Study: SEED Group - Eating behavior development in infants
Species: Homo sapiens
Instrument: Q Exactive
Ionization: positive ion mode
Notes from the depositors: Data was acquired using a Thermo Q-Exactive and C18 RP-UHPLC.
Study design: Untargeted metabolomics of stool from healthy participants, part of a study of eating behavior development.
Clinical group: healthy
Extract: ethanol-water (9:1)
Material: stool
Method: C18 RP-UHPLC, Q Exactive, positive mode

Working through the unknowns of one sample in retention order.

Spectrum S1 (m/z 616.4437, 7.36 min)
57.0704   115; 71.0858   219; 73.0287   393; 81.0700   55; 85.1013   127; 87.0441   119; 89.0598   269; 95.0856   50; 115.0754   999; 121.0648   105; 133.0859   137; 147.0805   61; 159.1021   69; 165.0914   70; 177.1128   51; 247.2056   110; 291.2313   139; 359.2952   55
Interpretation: Tentative composition C33H62NO9+. This scan alone may not settle the call.
Assigned peaks: 57.0704 C4H9+; 71.0858 C5H11+; 73.0287 C3H5O2+; 81.0700 C6H9+; 85.1013 C6H13+; 87.0441 C4H7O2+; 95.0856 C7H11+; 115.0754 C6H11O2+; 121.0648 C8H9O+; 147.0805 C10H11O+; 159.1021 C8H15O3+; 165.0914 C10H13O2+; 247.2056 C17H27O+; 291.2313 C19H31O2+

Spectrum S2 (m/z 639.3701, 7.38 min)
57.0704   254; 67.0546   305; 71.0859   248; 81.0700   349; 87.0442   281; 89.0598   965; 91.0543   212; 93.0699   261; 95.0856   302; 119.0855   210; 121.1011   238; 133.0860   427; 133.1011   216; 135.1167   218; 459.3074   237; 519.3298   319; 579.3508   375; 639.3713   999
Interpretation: Precursor loses C2H4O2 to 579.3508, C6H12O6 to 459.3074. By mass alone: 135.1167 C10H15+, 119.0855 C9H11+, 95.0856 C7H11+, 93.0699 C7H9+, 91.0543 C7H7+, 89.0598 C4H9O2+, 87.0442 C4H7O2+, 81.0700 C6H9+, 71.0859 C5H11+, 67.0546 C5H7+, 57.0704 C4H9+. Possible markers: 91.0543 (benzyl or tropylium), 89.0598 (polyethylene glycol unit). Formula candidates: C32H56NaO11+, score 0.22.

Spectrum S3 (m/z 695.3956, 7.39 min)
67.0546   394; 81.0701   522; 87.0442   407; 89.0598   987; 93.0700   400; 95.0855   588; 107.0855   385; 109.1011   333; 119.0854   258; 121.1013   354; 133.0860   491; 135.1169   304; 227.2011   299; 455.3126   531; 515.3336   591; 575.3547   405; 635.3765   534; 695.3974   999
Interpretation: Precursor loses C2H4O2 to 635.3765, C6H12O6 to 515.3336. By mass alone: 135.1169 C10H15+, 119.0854 C9H11+, 109.1011 C8H13+, 107.0855 C8H11+, 95.0855 C7H11+, 93.0700 C7H9+, 89.0598 C4H9O2+, 87.0442 C4H7O2+, 81.0701 C6H9+, 67.0546 C5H7+. Possible markers: 89.0598 (polyethylene glycol unit). Formula candidates: C32H59N2O14+, score 0.18.

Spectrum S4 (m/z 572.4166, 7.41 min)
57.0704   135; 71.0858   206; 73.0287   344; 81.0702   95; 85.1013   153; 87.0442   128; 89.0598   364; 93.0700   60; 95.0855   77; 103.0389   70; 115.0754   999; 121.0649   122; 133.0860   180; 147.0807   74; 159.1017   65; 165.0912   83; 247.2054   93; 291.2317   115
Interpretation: C31H58NO8+; most likely C31H54O8 as [M+NH4]+. No structure assigned.
Assigned peaks: 57.0704 C4H9+; 71.0858 C5H11+; 73.0287 C3H5O2+; 81.0702 C6H9+; 85.1013 C6H13+; 87.0442 C4H7O2+; 93.0700 C7H9+; 95.0855 C7H11+; 103.0389 C4H7O3+; 115.0754 C6H11O2+; 121.0649 C8H9O+; 147.0807 C10H11O+; 159.1017 C8H15O3+; 165.0912 C10H13O2+; 247.2054 C17H27O+; 291.2317 C19H31O2+
Chance of each structure for C31H54O8 [M+NH4]+: CCCCCCCCCc1ccc(OCCOCCOCCOCCOCCOCCOC(=O)CCC)cc1, p=20%; C=COCCOCCOCCOCCOCCOCCOCCOc1ccc(CCCCCCCCC)cc1, p=7%; something else, p=73%

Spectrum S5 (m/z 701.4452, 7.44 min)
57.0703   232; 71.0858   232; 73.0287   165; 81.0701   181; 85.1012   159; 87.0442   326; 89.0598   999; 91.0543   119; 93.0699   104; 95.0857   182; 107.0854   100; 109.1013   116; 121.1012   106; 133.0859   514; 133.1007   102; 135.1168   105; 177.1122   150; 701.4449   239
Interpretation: C35H66NaO12+; most likely C35H66O12 as [M+Na]+. No structure assigned. Another ion of the same compound would help confirm this.
Assigned peaks: 57.0703 C4H9+; 71.0858 C5H11+; 73.0287 C3H5O2+; 81.0701 C6H9+; 85.1012 C6H13+; 87.0442 C4H7O2+; 89.0598 C4H9O2+; 91.0543 C7H7+; 93.0699 C7H9+; 95.0857 C7H11+; 107.0854 C8H11+; 109.1013 C8H13+; 135.1168 C10H15+; 177.1122 C8H17O4+; 701.4449 C35H66NaO12+ precursor

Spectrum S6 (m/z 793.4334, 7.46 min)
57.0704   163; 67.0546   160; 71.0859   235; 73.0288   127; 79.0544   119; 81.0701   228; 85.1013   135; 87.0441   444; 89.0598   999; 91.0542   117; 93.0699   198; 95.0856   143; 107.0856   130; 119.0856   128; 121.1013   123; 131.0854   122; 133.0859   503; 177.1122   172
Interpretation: By mass alone: 131.0854 C10H11+, 119.0856 C9H11+, 107.0856 C8H11+, 95.0856 C7H11+, 93.0699 C7H9+, 91.0542 C7H7+, 89.0598 C4H9O2+, 87.0441 C4H7O2+, 85.1013 C6H13+, 81.0701 C6H9+, 79.0544 C6H7+, 73.0288 C3H5O2+, 71.0859 C5H11+, 67.0546 C5H7+, 57.0704 C4H9+. Possible markers: 89.0598 (polyethylene glycol unit).

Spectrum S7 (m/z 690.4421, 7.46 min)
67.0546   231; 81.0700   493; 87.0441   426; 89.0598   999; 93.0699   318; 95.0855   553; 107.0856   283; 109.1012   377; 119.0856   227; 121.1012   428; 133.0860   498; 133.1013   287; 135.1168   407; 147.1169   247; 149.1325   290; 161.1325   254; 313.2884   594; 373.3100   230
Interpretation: Formula candidates: C35H64NO12+, score 0.59. The first would be C35H60O12 as [M+NH4]+. If C35H64NO12+: peaks explained: 373.3100 C25H41O2+, 313.2884 C23H37+, 161.1325 C12H17+, 149.1325 C11H17+, 147.1169 C11H15+, 135.1168 C10H15+, 119.0856 C9H11+, 109.1012 C8H13+, 107.0856 C8H11+, 95.0855 C7H11+, 93.0699 C7H9+, 89.0598 C4H9O2+, 87.0441 C4H7O2+, 81.0700 C6H9+, 67.0546 C5H7+. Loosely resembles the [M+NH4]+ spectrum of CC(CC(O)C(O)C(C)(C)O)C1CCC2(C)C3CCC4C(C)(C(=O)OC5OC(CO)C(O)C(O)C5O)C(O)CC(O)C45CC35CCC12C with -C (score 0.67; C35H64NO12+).

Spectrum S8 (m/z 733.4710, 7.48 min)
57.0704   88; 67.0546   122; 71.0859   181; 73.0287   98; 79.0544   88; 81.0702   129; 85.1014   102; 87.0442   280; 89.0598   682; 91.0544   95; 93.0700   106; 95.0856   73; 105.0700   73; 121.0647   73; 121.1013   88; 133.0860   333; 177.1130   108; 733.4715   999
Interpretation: C36H70NaO13+; most likely C36H70O13 as [M+Na]+. No structure assigned. Another ion of the same compound would help confirm this.
Assigned peaks: 57.0704 C4H9+; 67.0546 C5H7+; 71.0859 C5H11+; 73.0287 C3H5O2+; 79.0544 C6H7+; 81.0702 C6H9+; 85.1014 C6H13+; 87.0442 C4H7O2+; 89.0598 C4H9O2+; 91.0544 C7H7+; 93.0700 C7H9+; 95.0856 C7H11+; 105.0700 C8H9+; 121.0647 C8H9O+; 177.1130 C8H17O4+; 733.4715 C36H70NaO13+ precursor

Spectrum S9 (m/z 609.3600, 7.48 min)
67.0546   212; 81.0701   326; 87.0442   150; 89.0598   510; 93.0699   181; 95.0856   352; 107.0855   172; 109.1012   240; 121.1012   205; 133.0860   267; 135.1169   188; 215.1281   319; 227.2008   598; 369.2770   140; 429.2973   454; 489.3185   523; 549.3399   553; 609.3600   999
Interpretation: Precursor loses C2H4O2 to 549.3399, C6H12O6 to 429.2973. By mass alone: 135.1169 C10H15+, 109.1012 C8H13+, 107.0855 C8H11+, 95.0856 C7H11+, 93.0699 C7H9+, 89.0598 C4H9O2+, 87.0442 C4H7O2+, 81.0701 C6H9+, 67.0546 C5H7+. Possible markers: 89.0598 (polyethylene glycol unit). Formula candidates: C31H54NaO10+, score 0.21.

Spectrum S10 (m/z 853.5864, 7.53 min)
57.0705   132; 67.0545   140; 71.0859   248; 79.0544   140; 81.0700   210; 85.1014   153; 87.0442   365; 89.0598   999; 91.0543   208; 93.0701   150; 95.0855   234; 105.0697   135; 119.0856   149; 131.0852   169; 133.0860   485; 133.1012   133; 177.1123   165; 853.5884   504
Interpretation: C42H86NaO15+; most likely C42H86O15 as [M+Na]+. No structure assigned. Another ion of the same compound would help confirm this.
Assigned peaks: 57.0705 C4H9+; 67.0545 C5H7+; 71.0859 C5H11+; 79.0544 C6H7+; 81.0700 C6H9+; 85.1014 C6H13+; 87.0442 C4H7O2+; 89.0598 C4H9O2+; 91.0543 C7H7+; 93.0701 C7H9+; 95.0855 C7H11+; 105.0697 C8H9+; 119.0856 C9H11+; 131.0852 C10H11+; 177.1123 C8H17O4+; 853.5884 C42H86NaO15+ precursor

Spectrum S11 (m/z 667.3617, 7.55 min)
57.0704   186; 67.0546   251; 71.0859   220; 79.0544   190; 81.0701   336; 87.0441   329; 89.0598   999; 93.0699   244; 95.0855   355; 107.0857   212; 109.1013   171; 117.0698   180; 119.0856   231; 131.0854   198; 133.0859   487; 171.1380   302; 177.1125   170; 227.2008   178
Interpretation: By mass alone: 131.0854 C10H11+, 119.0856 C9H11+, 117.0698 C9H9+, 109.1013 C8H13+, 107.0857 C8H11+, 95.0855 C7H11+, 93.0699 C7H9+, 89.0598 C4H9O2+, 87.0441 C4H7O2+, 81.0701 C6H9+, 79.0544 C6H7+, 71.0859 C5H11+, 67.0546 C5H7+, 57.0704 C4H9+. Possible markers: 89.0598 (polyethylene glycol unit).

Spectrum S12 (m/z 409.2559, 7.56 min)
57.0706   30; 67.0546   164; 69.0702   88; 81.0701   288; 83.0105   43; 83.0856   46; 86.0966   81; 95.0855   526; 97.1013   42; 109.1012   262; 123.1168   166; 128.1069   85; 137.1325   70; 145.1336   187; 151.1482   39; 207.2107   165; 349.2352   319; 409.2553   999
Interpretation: Precursor loses C2H4O2 to 349.2352. By mass alone: 151.1482 C11H19+, 145.1336 C7H17N2O+, 137.1325 C10H17+, 128.1069 C7H14NO+, 123.1168 C9H15+, 109.1012 C8H13+, 97.1013 C7H13+, 95.0855 C7H11+, 86.0966 C5H12N+, 83.0856 C6H11+, 81.0701 C6H9+, 69.0702 C5H9+, 67.0546 C5H7+, 57.0706 C4H9+. Possible markers: 86.0966 (leucine or isoleucine immonium). Formula candidates: C19H33N6O4+, score 0.13.

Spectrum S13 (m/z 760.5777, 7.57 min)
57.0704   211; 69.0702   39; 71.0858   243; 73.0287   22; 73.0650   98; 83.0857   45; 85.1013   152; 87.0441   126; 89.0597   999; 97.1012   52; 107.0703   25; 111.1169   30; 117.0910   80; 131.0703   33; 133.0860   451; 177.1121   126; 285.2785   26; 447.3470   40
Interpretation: [M+NH4]+ of C38H78O13; a weak lead is CCCCCCCCCCCCCCOCCOCCOCCOCCOCCOCCOCCOCCOCCOCCOCCOCCO or something close to it.
Assigned peaks: 57.0704 C4H9+; 71.0858 C5H11+; 73.0650 C4H9O+; 83.0857 C6H11+; 85.1013 C6H13+; 87.0441 C4H7O2+; 89.0597 C4H9O2+; 97.1012 C7H13+; 117.0910 C6H13O2+; 177.1121 C8H17O4+
Chance of each structure for C38H78O13 [M+NH4]+: CCCCCCCCCCCCCCOCCOCCOCCOCCOCCOCCOCCOCCOCCOCCOCCOCCO, p=53%; something else, p=47%

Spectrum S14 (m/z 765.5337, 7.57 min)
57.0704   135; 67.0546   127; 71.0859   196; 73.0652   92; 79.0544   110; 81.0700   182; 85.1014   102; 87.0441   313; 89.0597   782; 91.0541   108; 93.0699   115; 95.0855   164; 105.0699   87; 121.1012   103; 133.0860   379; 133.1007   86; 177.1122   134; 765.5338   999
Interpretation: [M+Na]+ of C38H78O13; a weak lead is CCCCCCCCCCCCCCOCCOCCOCCOCCOCCOCCOCCOCCOCCOCCOCCOCCO or something close to it. Another ion of the same compound would help confirm this.
Assigned peaks: 57.0704 C4H9+; 67.0546 C5H7+; 71.0859 C5H11+; 73.0652 C4H9O+; 79.0544 C6H7+; 81.0700 C6H9+; 85.1014 C6H13+; 87.0441 C4H7O2+; 89.0597 C4H9O2+; 91.0541 C7H7+; 93.0699 C7H9+; 95.0855 C7H11+; 105.0699 C8H9+; 177.1122 C8H17O4+; 765.5338 C38H78NaO13+ precursor

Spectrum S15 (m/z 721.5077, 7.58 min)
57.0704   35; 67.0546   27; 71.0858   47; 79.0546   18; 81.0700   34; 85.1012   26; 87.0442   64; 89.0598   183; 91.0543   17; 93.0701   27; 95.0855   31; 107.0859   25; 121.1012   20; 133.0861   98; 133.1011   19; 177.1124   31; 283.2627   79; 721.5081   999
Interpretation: C36H74NaO12+; most likely C36H74O12 as [M+Na]+. No structure assigned. Another ion of the same compound would help confirm this.
Assigned peaks: 57.0704 C4H9+; 67.0546 C5H7+; 71.0858 C5H11+; 79.0546 C6H7+; 81.0700 C6H9+; 85.1012 C6H13+; 87.0442 C4H7O2+; 89.0598 C4H9O2+; 91.0543 C7H7+; 93.0701 C7H9+; 95.0855 C7H11+; 107.0859 C8H11+; 177.1124 C8H17O4+; 283.2627 C18H35O2+; 721.5081 C36H74NaO12+ precursor

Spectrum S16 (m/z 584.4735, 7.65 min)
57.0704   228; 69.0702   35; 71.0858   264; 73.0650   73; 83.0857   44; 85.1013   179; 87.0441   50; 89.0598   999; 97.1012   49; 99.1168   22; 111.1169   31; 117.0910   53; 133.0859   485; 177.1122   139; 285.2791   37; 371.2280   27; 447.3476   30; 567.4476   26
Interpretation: [M+NH4]+ of C30H62O9; a weak lead is CCCCCCCCCCCCCCOCCOCCOCCOCCOCCOCCOCCOCCO or something close to it.
Assigned peaks: 57.0704 C4H9+; 71.0858 C5H11+; 73.0650 C4H9O+; 83.0857 C6H11+; 85.1013 C6H13+; 87.0441 C4H7O2+; 89.0598 C4H9O2+; 97.1012 C7H13+; 117.0910 C6H13O2+; 177.1122 C8H17O4+
Chance of each structure for C30H62O9 [M+NH4]+: CCCCCCCCCCCCCCOCCOCCOCCOCCOCCOCCOCCOCCO, p=50%; something else, p=50%

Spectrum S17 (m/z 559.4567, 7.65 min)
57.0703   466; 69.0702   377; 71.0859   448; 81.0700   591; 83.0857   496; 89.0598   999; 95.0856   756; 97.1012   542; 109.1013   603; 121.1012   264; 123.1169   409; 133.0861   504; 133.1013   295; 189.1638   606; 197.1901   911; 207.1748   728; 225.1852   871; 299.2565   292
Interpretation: Formula candidates: C32H63O7+, score 0.88. The first would be C32H62O7 as [M+H]+. If C32H63O7+: main product ions: 299.2565 C18H35O3+, 225.1852 C14H25O2+, 207.1748 C14H23O+, 197.1901 C13H25O+, 189.1638 C14H21+, 123.1169 C9H15+, 109.1013 C8H13+, 97.1012 C7H13+, 95.0856 C7H11+, 83.0857 C6H11+, 81.0700 C6H9+, 71.0859 C5H11+, 69.0702 C5H9+, 57.0703 C4H9+.

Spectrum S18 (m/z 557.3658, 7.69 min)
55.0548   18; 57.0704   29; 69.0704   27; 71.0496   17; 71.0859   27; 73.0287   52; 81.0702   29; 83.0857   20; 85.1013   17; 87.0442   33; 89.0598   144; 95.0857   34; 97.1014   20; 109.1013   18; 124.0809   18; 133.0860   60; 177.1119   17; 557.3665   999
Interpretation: C28H54NaO9+; most likely C28H54O9 as [M+Na]+. No structure assigned. Another ion of the same compound would help confirm this.
Assigned peaks: 55.0548 C4H7+; 57.0704 C4H9+; 69.0704 C5H9+; 71.0496 C4H7O+; 71.0859 C5H11+; 73.0287 C3H5O2+; 81.0702 C6H9+; 83.0857 C6H11+; 85.1013 C6H13+; 87.0442 C4H7O2+; 89.0598 C4H9O2+; 95.0857 C7H11+; 97.1014 C7H13+; 109.1013 C8H13+; 177.1119 C8H17O4+; 557.3665 C28H54NaO9+ precursor

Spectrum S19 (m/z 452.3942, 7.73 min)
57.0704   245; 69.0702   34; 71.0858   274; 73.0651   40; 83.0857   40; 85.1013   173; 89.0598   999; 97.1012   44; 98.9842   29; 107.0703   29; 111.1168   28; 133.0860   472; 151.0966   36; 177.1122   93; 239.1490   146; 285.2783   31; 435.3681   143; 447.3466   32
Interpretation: [M+NH4]+ of C24H50O6; a weak lead is CCCCCCCCCCCCCCOCCOCCOCCOCCOCCO or something close to it. Class: Organooxygen compounds.
Assigned peaks: 57.0704 C4H9+; 71.0858 C5H11+; 85.1013 C6H13+; 97.1012 C7H13+; 239.1490 C10H23O6+; 435.3681 C24H51O6+ (loss of NH3)
Chance of each structure for C24H50O6 [M+NH4]+: CCCCCCCCCCCCCCOCCOCCOCCOCCOCCO, p=55%; something else, p=45%

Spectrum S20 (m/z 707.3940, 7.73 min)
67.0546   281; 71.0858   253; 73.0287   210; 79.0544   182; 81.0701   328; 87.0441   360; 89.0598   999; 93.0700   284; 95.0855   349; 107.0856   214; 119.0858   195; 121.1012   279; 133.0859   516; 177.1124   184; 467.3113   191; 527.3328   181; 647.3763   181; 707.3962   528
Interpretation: Precursor loses C6H12O6 to 527.3328. By mass alone: 119.0858 C9H11+, 107.0856 C8H11+, 95.0855 C7H11+, 93.0700 C7H9+, 89.0598 C4H9O2+, 87.0441 C4H7O2+, 81.0701 C6H9+, 79.0544 C6H7+, 73.0287 C3H5O2+, 71.0858 C5H11+, 67.0546 C5H7+. Possible markers: 89.0598 (polyethylene glycol unit). Formula candidates: C31H64O15P+, score 0.14.

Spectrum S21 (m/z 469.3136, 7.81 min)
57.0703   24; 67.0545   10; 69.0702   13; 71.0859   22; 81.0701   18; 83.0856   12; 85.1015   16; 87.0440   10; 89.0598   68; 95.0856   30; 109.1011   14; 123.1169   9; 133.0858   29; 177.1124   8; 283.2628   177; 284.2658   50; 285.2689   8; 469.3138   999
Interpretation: Tentative composition C24H46NaO7+. This scan alone may not settle the call.
Assigned peaks: 57.0703 C4H9+; 67.0545 C5H7+; 69.0702 C5H9+; 71.0859 C5H11+; 81.0701 C6H9+; 83.0856 C6H11+; 85.1015 C6H13+; 87.0440 C4H7O2+; 95.0856 C7H11+; 109.1011 C8H13+; 123.1169 C9H15+; 283.2628 C18H35O2+; 469.3138 C24H46NaO7+ precursor

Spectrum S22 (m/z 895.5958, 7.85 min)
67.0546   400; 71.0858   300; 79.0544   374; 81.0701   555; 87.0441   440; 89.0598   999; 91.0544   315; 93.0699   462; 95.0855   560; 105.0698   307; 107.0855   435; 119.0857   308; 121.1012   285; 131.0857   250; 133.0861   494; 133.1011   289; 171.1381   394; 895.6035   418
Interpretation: [M+Na]+ of C44H88O16; a weak lead is CCCCCCCCCCCCCCCC(=O)OCCOCCOCCOCCOCCOCCOCCOCCOCCOCCOCCOCCOCCOCCO or something close to it. Another ion of the same compound would help confirm this.
Assigned peaks: 67.0546 C5H7+; 71.0858 C5H11+; 79.0544 C6H7+; 81.0701 C6H9+; 87.0441 C4H7O2+; 89.0598 C4H9O2+; 91.0544 C7H7+; 93.0699 C7H9+; 95.0855 C7H11+; 105.0698 C8H9+; 107.0855 C8H11+; 119.0857 C9H11+; 131.0857 C10H11+; 171.1381 C10H19O2+; 895.6035 C44H88NaO16+ precursor

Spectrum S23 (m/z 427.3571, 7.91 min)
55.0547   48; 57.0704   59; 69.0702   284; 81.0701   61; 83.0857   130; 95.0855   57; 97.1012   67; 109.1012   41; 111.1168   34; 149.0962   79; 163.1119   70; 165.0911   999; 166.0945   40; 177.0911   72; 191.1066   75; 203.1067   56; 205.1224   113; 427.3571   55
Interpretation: C29H47O2+; most likely C29H46O2 as [M+H]+. No structure assigned.
Assigned peaks: 55.0547 C4H7+; 57.0704 C4H9+; 69.0702 C5H9+; 81.0701 C6H9+; 83.0857 C6H11+; 95.0855 C7H11+; 97.1012 C7H13+; 109.1012 C8H13+; 149.0962 C10H13O+; 163.1119 C11H15O+; 165.0911 C10H13O2+; 177.0911 C11H13O2+; 191.1066 C12H15O2+; 203.1067 C13H15O2+; 205.1224 C13H17O2+; 427.3571 C29H47O2+ precursor
Chance of each structure for C29H46O2 [M+H]+: CC(C)=CCCC(C)=CCCC(C)CCCC1(C)CCc2c(C)c(O)c(C)c(C)c2O1, p=49%; something else, p=51%

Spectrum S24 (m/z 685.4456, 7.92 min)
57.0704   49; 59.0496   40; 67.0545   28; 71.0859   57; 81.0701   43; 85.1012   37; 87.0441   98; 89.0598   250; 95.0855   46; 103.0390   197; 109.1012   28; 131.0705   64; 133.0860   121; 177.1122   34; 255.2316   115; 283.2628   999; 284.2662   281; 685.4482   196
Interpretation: Tentative composition C35H66NaO11+. Another ion of the same compound would help confirm this.
Assigned peaks: 57.0704 C4H9+; 59.0496 C3H7O+; 71.0859 C5H11+; 81.0701 C6H9+; 87.0441 C4H7O2+; 89.0598 C4H9O2+; 95.0855 C7H11+; 103.0390 C4H7O3+; 131.0705 C6H11O3+; 255.2316 C16H31O2+; 283.2628 C18H35O2+; 685.4482 C35H66NaO11+ precursor

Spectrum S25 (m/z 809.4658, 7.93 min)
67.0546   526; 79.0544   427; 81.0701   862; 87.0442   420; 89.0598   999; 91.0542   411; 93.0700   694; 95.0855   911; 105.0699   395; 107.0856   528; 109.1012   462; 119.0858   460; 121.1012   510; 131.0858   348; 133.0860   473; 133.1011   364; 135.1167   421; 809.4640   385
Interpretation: By mass alone: 135.1167 C10H15+, 131.0858 C10H11+, 119.0858 C9H11+, 109.1012 C8H13+, 107.0856 C8H11+, 105.0699 C8H9+, 95.0855 C7H11+, 93.0700 C7H9+, 91.0542 C7H7+, 89.0598 C4H9O2+, 87.0442 C4H7O2+, 81.0701 C6H9+, 79.0544 C6H7+, 67.0546 C5H7+. Possible markers: 91.0542 (benzyl or tropylium), 89.0598 (polyethylene glycol unit).
